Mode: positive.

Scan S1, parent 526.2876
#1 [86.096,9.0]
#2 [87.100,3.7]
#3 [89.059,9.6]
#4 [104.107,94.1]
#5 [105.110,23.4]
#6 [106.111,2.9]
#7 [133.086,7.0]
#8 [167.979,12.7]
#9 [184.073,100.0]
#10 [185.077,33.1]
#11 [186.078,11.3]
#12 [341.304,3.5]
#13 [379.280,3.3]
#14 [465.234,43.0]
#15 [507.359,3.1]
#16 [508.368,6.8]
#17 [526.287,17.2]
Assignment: Fragments with one fitting formula: 133.086 C6H13O3+, 104.107 C5H14NO+, 89.059 C4H9O2+, 86.096 C5H12N+. Often a marker: 104.107 (choline); isomers are possible. No formula scored well. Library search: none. The spectrum may be mixed. RT 497 s. CE 27.5.

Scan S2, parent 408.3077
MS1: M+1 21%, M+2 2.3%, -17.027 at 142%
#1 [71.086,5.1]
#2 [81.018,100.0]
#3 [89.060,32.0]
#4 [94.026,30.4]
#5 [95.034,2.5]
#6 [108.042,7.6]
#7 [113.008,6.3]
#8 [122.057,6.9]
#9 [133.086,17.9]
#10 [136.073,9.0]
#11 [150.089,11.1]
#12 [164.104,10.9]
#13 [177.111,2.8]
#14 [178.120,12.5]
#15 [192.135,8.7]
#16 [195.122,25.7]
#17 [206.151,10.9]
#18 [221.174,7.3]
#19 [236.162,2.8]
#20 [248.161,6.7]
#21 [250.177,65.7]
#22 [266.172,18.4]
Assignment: Fragments with one fitting formula: 133.086 C6H13O3+, 89.060 C4H9O2+, 71.086 C5H11+. Often a marker: 133.086 (polyethylene glycol unit), 89.060 (polyethylene glycol unit); isomers are possible. No formula scored well. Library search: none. RT 497 s. CE 27.5.

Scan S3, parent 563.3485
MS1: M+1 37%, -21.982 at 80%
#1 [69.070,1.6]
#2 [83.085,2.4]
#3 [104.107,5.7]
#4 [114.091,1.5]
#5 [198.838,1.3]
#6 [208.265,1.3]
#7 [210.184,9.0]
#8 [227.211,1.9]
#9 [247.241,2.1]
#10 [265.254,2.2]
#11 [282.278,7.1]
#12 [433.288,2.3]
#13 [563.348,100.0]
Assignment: Tentative composition C29H52N2NaO5S+. Another ion of the same compound would help confirm this. Confidence 0.52. RT 497 s. CE 27.5.
Annotated peaks: 69.070 C5H9+ | 83.085 C6H11+ | 104.107 C5H14NO+ | 114.091 C6H12NO+ | 210.184 C13H24NO+ | 227.211 C13H27N2O+ | 247.241 C18H31+ | 282.278 C18H36NO+ | 433.288 C25H41N2O2S+ | 563.348 C29H52N2NaO5S+ (precursor)

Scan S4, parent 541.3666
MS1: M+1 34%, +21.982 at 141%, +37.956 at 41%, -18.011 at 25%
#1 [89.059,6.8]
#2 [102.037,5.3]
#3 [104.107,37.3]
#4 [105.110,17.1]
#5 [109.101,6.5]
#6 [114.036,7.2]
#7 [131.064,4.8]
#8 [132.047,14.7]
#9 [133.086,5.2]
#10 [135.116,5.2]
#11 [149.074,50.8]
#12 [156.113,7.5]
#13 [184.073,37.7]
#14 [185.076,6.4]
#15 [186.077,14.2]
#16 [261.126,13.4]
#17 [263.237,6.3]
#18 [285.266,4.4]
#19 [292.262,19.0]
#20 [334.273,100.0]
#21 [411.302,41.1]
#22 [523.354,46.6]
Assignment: Fragments with one fitting formula: 156.113 C7H14N3O+, 135.116 C10H15+, 133.086 C6H13O3+, 109.101 C8H13+, 104.107 C5H14NO+, 89.059 C4H9O2+. Often a marker: 104.107 (choline); isomers are possible. Ranked ion formulas (unconfirmed): C29H53N2O5S+ (84% of fragment height). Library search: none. RT 498 s. CE 27.5.

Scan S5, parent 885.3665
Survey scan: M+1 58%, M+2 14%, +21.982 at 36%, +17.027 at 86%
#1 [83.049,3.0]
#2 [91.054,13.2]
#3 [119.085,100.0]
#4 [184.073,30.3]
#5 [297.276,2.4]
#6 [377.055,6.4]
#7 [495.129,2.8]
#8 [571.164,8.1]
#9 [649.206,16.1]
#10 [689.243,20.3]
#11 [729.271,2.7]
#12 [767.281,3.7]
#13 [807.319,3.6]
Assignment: Fragments with one fitting formula: 119.085 C9H11+, 91.054 C7H7+. No formula scored well. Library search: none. RT 500 s. CE 27.5.

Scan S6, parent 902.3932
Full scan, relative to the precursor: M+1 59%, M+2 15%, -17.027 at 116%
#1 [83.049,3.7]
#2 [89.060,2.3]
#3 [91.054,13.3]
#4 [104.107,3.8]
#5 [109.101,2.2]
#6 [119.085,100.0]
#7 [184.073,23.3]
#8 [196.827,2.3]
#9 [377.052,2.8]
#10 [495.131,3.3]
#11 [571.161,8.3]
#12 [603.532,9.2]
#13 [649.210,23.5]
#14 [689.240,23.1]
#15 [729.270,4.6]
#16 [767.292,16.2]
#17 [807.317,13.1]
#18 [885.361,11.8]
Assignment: Tentative composition C53H62NO8P2+. Another ion of the same compound would help confirm this. Confidence 0.75. RT 500 s. CE 27.5.
Annotated peaks: 91.054 C7H7+ | 119.085 C9H11+ | 649.210 C35H39O8P2+ | 689.240 C38H43O8P2+ | 767.292 C47H47NO5P2+• | 807.317 C47H53O8P2+ (loss of C6H9N)

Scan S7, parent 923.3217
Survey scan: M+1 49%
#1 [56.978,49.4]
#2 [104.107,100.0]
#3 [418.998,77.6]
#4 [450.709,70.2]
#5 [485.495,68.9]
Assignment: Tentative composition C53H58KO8P2+. Another ion of the same compound would help confirm this. Much of the strong signal is not assigned to this ion. RT 501 s. CE 27.5.

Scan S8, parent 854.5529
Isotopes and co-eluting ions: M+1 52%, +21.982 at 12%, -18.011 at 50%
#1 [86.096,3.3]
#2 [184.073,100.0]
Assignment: Tentatively PC(18:4(6Z,9Z,12Z,15Z)/PGF1alpha), CCC=CCC=CCC=CCC=CCCCCC(=O)OCC(COP(=O)([O-])OCC[N+](C)(C)C)OC(=O)CCCCCCC1C(O)CC(O)C1C=CC(O)CCCCC or a related isomer (C46H80NO11P, [M+H]+). Confidence 0.51. RT 501 s. CE 27.5.
Chance of each structure for C46H80NO11P [M+H]+: PC(18:4(6Z,9Z,12Z,15Z)/PGF1alpha), CCC=CCC=CCC=CCC=CCCCCC(=O)OCC(COP(=O)([O-])OCC[N+](C)(C)C)OC(=O)CCCCCCC1C(O)CC(O)C1C=CC(O)CCCCC: 10% | CCC=CCC(O)C=CC1C2CC(OO2)C1CC=CCCCC(=O)OC(COC(=O)CCCCCCCC=CCCCCCCCC)COP(=O)([O-])OCC[N+](C)(C)C: 4% | none of these: 86%

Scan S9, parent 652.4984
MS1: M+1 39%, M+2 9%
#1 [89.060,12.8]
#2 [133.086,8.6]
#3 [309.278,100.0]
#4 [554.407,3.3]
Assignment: Tentatively CCCCCCCCC=CCCCCCCCC(=O)OCCOCCOCCOCCOCCOCCOCCOCCO or a related isomer (C34H66O10, [M+NH4]+). Class: Fatty Acyls. Confidence 0.58. RT 502 s. CE 27.5.
Chance of each structure for C34H66O10 [M+NH4]+: CCCCCCCCC=CCCCCCCCC(=O)OCCOCCOCCOCCOCCOCCOCCOCCO: 58% | none of these: 42%
Annotated peaks: 309.278 C20H37O2+

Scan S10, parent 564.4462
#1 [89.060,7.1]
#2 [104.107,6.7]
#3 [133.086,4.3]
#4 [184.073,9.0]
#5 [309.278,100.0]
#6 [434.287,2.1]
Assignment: [M+NH4]+ of C30H58O8; probably CCCCCCCCC=CCCCCCCCC(=O)OCCOCCOCCOCCOCCOCCO or a near isomer. Class: Fatty Acyls. Confidence 0.72. The spectrum may be mixed. RT 502 s. CE 27.5.
Chance of each structure for C30H58O8 [M+NH4]+: CCCCCCCCC=CCCCCCCCC(=O)OCCOCCOCCOCCOCCOCCO: 72% | none of these: 28%
Annotated peaks: 309.278 C20H37O2+

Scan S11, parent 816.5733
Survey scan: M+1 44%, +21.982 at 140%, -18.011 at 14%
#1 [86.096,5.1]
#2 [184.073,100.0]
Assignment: Likely the lipid PC 36:3;O2 (C44H82NO10P, [M+H]+). Confidence 0.79. RT 504 s. CE 27.5.
Annotated peaks: 86.096 C5H12N+

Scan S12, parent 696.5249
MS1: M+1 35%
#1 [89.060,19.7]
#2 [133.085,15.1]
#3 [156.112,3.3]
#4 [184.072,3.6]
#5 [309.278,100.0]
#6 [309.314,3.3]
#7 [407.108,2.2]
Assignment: Tentatively CCCCCCCCC=CCCCCCCCC(=O)OCCOCCOCCOCCOCCOCCOCCOCCOCCO or a related isomer (C36H70O11, [M+NH4]+). Class: Fatty Acyls. Confidence 0.63. RT 504 s. CE 27.5.
Chance of each structure for C36H70O11 [M+NH4]+: CCCCCCCCC=CCCCCCCCC(=O)OCCOCCOCCOCCOCCOCCOCCOCCOCCO: 63% | none of these: 37%
Annotated peaks: 89.060 C4H9O2+ | 133.085 C6H13O3+ | 309.278 C20H37O2+

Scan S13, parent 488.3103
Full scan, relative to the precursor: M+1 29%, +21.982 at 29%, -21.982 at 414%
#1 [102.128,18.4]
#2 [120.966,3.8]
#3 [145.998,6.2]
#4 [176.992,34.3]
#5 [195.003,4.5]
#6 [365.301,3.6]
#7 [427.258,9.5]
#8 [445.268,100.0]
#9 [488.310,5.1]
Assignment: Likely the lipid LPE O-18:1 (C23H48NO6P, [M+Na]+). Confidence 0.72. RT 507 s. CE 27.5.
Annotated peaks: 102.128 C6H16N+ | 145.998 C2H6NNaO3P+ | 176.992 C3H7NaO5P+ | 195.003 C3H9NaO6P+ | 427.258 C21H41NaO5P+ (loss of C2H7NO) | 445.268 C21H43NaO6P+ (loss of C2H5N) | 488.310 C23H48NNaO6P+ (precursor)

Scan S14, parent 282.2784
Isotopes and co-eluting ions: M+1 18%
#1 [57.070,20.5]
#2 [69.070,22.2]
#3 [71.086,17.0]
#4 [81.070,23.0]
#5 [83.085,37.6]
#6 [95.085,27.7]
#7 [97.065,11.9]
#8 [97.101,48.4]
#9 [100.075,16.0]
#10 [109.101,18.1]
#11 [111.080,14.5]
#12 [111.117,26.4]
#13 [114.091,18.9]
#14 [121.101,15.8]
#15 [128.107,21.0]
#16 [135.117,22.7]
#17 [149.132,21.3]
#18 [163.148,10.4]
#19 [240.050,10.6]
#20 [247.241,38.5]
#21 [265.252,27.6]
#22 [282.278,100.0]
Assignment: Tentatively the lipid FA 18:1 amide (C18H35NO, [M+H]+). Confidence 0.62. RT 508 s. CE 27.5.
Annotated peaks: 57.070 C4H9+ | 69.070 C5H9+ | 71.086 C5H11+ | 81.070 C6H9+ | 83.085 C6H11+ | 95.085 C7H11+ | 97.065 C6H9O+ | 97.101 C7H13+ | 100.075 C5H10NO+ | 109.101 C8H13+ | 111.080 C7H11O+ | 111.117 C8H15+ | 114.091 C6H12NO+ | 121.101 C9H13+ | 128.107 C7H14NO+ | 135.117 C10H15+ | 149.132 C11H17+ | 247.241 C18H31+ (loss of H2O + NH3) | 265.252 C18H33O+ (loss of NH3) | 282.278 C18H36NO+ (precursor)

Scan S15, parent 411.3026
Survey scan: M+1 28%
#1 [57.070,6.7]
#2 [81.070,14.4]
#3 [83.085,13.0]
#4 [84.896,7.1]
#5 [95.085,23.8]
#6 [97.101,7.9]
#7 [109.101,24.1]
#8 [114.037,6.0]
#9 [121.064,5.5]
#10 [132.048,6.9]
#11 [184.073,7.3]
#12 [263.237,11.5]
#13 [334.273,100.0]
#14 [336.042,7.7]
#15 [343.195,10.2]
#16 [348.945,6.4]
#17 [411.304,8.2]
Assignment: Fragments with one fitting formula: 121.064 C8H9O+, 109.101 C8H13+, 97.101 C7H13+, 95.085 C7H11+, 83.085 C6H11+, 81.070 C6H9+, 57.070 C4H9+. Ranked ion formulas (unconfirmed): C23H43N2O2S+ (76% of fragment height). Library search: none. RT 511 s. CE 27.5.

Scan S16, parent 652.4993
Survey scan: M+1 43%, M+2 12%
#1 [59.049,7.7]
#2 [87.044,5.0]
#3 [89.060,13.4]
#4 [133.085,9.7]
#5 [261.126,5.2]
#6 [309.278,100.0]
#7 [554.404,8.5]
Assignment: Tentatively CCCCCCCCC=CCCCCCCCC(=O)OCCOCCOCCOCCOCCOCCOCCOCCO or a related isomer (C34H66O10, [M+NH4]+). Class: Fatty Acyls. Confidence 0.55. RT 513 s. CE 27.5.
Chance of each structure for C34H66O10 [M+NH4]+: CCCCCCCCC=CCCCCCCCC(=O)OCCOCCOCCOCCOCCOCCOCCOCCO: 55% | none of these: 45%
Annotated peaks: 59.049 C3H7O+ | 87.044 C4H7O2+ | 309.278 C20H37O2+ | 554.404 C31H56NO7+ (loss of C3H14O3)

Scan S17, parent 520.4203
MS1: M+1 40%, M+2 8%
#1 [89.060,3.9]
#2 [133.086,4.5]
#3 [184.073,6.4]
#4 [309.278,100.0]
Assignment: C28H58NO7+; most likely C28H54O7 as [M+NH4]+. No structure assigned. Much of the strong signal is not assigned to this ion. RT 514 s. CE 27.5.

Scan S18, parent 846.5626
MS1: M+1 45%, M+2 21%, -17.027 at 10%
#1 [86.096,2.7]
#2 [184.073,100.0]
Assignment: Tentatively CCCCCc1oc(CCCCCCCCC(=O)OC(COC(=O)CCCC=CCC=CCC=CCC=CC(O)CCCC)COP(=O)([O-])OCC[N+](C)(C)C)c(C)c1C or a related isomer (C48H82NO10P, [M+H-H2O]+). Class: Glycerophospholipids. Confidence 0.51. RT 515 s. CE 27.5.

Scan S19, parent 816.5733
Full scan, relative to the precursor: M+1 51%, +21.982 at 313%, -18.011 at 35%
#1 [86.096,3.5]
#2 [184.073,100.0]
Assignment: Likely the lipid PC 36:3;O2 (C44H82NO10P, [M+H]+). Confidence 0.74. RT 515 s. CE 27.5.

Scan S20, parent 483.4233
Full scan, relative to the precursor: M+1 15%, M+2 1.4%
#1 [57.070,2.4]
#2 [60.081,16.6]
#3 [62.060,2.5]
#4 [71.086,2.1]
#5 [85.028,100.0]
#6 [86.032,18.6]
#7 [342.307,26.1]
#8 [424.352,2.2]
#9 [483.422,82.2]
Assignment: Composition C29H56NO4+; not identified further. Class: Fatty Acyls. The selected precursor is its M+1 isotope peak. Confidence 0.96. RT 518 s. CE 27.5.

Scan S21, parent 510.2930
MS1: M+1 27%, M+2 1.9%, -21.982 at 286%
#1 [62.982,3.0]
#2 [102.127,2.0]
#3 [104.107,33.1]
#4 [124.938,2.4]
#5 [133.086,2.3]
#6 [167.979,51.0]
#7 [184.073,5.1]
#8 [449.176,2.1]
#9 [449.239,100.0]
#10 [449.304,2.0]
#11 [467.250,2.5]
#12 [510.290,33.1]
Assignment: Fragments with one fitting formula: 104.107 C5H14NO+. Often a marker: 104.107 (choline); isomers are possible. Ranked ion formulas (unconfirmed): C27H41N3NaO5+ (78% of fragment height). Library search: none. RT 519 s. CE 27.5.

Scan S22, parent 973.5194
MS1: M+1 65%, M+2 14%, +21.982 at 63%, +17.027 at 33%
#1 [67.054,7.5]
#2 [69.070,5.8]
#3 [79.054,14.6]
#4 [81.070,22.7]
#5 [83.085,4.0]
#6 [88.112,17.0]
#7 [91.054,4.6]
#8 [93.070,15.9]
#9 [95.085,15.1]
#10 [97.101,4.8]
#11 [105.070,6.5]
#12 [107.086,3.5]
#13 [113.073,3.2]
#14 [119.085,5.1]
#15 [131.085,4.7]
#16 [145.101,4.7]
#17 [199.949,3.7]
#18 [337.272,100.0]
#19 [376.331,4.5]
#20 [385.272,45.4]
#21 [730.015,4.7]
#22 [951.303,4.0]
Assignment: Fragments with one fitting formula: 119.085 C9H11+, 105.070 C8H9+, 95.085 C7H11+, 93.070 C7H9+, 88.112 C5H14N+, 81.070 C6H9+, 79.054 C6H7+, 69.070 C5H9+, 67.054 C5H7+. No formula scored well. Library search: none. RT 519 s. CE 27.5.

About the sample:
Acquired on: Thermo Q Exactive Orbitrap
Study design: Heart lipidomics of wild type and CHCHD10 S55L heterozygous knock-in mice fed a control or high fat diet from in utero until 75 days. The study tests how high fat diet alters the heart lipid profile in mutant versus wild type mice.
Run type: pooled QC
Method: positive mode
This injection: sample source: Heart; chromatography: Reversed phase; Imtakt Cadenza CD-C18 (150 x 2.1mm, 3um); treatment: Control Diet
Title: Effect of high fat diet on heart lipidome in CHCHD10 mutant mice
